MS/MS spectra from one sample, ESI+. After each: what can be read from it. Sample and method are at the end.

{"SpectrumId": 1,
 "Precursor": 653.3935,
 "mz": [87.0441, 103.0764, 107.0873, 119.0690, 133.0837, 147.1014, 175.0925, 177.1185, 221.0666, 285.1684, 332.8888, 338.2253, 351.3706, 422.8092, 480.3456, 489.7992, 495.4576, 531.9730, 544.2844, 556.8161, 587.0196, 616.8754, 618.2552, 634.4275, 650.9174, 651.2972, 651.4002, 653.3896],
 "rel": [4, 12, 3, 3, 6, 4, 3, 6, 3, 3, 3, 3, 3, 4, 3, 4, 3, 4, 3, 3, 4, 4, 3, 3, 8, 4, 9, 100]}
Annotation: By mass alone: 119.0690 C5H11O3+, 107.0873 C8H11+, 87.0441 C4H7O2+. Elutes at 285 s.

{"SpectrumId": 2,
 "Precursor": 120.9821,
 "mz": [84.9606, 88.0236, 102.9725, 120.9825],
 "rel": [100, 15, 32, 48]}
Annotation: Likely inorganic or metal-containing ion. This scan alone may not settle the call. Elutes at 286 s.

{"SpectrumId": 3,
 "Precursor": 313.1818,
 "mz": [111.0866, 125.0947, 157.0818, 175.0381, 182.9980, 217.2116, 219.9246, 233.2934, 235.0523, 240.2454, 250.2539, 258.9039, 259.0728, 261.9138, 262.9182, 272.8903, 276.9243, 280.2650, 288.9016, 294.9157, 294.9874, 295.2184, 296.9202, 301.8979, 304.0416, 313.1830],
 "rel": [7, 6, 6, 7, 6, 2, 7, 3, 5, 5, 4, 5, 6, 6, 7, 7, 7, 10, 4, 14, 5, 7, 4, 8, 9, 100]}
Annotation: Ion formula probably C15H30NaO3S+. Another ion of the same compound would help confirm this. Elutes at 286 s.

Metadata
Organism: Homo sapiens
Mass spectrometer: maXis
Study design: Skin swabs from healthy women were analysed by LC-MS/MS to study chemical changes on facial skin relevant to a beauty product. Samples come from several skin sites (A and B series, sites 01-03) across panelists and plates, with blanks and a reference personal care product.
Sample: material: facial skin swab; method: C18 reverse phase, ESI positive, maXis; extract: ethanol-water 1:1; clinical group: healthy
Dataset: Shiseido skin samples
